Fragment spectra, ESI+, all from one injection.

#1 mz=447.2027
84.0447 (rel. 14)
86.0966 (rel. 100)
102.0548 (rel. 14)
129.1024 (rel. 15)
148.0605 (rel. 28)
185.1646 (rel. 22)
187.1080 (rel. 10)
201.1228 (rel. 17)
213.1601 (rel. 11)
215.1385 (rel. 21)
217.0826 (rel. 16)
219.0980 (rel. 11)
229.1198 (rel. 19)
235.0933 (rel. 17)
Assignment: Small ions: 102.0548 C4H8NO2+, 86.0966 C5H12N+, 84.0447 C4H6NO+. Often a marker: 86.0966 (leucine or isoleucine immonium); isomers are possible. No confident formula. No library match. RT = 0.7 min

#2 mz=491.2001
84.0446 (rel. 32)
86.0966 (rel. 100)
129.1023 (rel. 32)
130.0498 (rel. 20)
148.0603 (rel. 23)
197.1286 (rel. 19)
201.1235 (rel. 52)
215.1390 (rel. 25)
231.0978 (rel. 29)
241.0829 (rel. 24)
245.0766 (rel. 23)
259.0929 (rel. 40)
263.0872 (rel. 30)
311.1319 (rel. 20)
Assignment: Small ions: 130.0498 C5H8NO3+, 86.0966 C5H12N+, 84.0446 C4H6NO+. Often a marker: 86.0966 (leucine or isoleucine immonium), 84.0446 (glutamate or glutamine fragment); isomers are possible. No confident formula. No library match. RT = 0.6 min

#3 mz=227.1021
84.0446 (rel. 71) <C4H6NO+>
84.0811 (rel. 13) <C5H10N+>
86.0966 (rel. 29) <C5H12N+>
110.0714 (rel. 11)
116.0707 (rel. 100) <C5H10NO2+>
129.1023 (rel. 7) <C6H13N2O+ (C4H2O3 lost)>
156.0771 (rel. 7)
181.0973 (rel. 63) <C9H13N2O2+ (CH2O2 lost)>
181.1334 (rel. 7)
199.1443 (rel. 10)
203.9387 (rel. 7)
209.0920 (rel. 90) <C10H13N2O3+ (H2O lost)>
210.1317 (rel. 10)
227.1030 (rel. 52) <C10H15N2O4+ (precursor)>
Assignment: Tentatively PyroGlu-Pro, O=C1CCC(C(=O)N2CCCC2C(=O)O)N1 or a related isomer (C10H14N2O4, [M+H]+). Likely class: Carboxylic acids and derivatives. Estimated probability 0.51. RT = 0.7 min.
Ranked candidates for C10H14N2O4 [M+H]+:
- PyroGlu-Pro, O=C1CCC(C(=O)N2CCCC2C(=O)O)N1 0.51
- CC1=NC(C(=O)N2CCCC2C(=O)O)CO1 0.05
- Cyclo(Pro-Glu), O=C(O)CCC1NC(=O)C2CCCN2C1=O 0.03
- not listed 0.41

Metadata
Species: Bacillus subtilis
MS platform: Q Exactive
Study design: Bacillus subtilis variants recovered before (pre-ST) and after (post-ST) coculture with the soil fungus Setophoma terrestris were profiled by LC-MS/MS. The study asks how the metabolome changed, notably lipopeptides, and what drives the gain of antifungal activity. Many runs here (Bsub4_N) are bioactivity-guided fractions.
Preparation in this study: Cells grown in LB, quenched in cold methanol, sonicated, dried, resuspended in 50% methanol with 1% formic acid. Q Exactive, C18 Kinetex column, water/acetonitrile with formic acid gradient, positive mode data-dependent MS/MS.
Title: Bacillus-Fungus interaction IV
Keywords: metabolomics, microbial ecology, chemical ecology
MassIVE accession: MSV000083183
